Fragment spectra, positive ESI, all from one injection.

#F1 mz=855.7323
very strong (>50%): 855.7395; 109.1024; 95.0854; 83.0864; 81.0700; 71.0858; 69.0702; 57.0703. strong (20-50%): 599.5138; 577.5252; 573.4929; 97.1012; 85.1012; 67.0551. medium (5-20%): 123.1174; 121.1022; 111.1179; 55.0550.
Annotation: Ion formula probably C53H98NaO6+. It comes off at 7.4 min.

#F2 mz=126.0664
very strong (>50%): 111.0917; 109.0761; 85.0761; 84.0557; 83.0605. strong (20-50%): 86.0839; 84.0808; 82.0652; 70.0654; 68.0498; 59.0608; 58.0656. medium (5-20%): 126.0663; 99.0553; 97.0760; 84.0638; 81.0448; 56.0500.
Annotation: Ion C5H8N3O+, likely [M+H]+ of C5H7N3O; structure open. It comes off at 7.3 min.

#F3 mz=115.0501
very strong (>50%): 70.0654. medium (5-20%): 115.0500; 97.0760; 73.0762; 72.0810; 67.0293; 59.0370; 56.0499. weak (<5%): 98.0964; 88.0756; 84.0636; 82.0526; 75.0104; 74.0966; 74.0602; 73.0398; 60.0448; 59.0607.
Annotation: Ion formula probably C4H7N2O2+. This spectrum alone may not be enough to confirm it. Much of the strong signal is not assigned to this ion. It comes off at 6.5 min.

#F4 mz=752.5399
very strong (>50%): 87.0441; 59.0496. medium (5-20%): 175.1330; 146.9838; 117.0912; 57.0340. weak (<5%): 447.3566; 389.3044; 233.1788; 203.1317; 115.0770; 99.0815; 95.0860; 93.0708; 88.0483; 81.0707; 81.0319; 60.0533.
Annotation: Small ions: 87.0441 C4H7O2+, 59.0496 C3H7O+, 57.0340 C3H5O+. It comes off at 6.3 min.

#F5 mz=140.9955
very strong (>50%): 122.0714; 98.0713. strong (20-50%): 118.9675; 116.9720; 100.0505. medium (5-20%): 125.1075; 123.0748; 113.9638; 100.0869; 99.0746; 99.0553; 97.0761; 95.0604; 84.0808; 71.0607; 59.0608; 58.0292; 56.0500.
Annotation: No annotation. It comes off at 7.1 min.

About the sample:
Organism: Mus musculus
Instrument: Q-Exactive
Preparation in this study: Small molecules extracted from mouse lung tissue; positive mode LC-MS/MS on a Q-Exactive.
Run details: latitude and longitude as deposited: 32.84 N, 117.26 W; genotype: LDLR knockout; material: lung tissue; medium: high-fat diet; method: positive mode LC-MS/MS, Q-Exactive; setting: In chamber; treatment: intermittent hypoxia/hypercapnia (IHH); time: 6 weeks
Title: Mouse Lung Tissue Extract
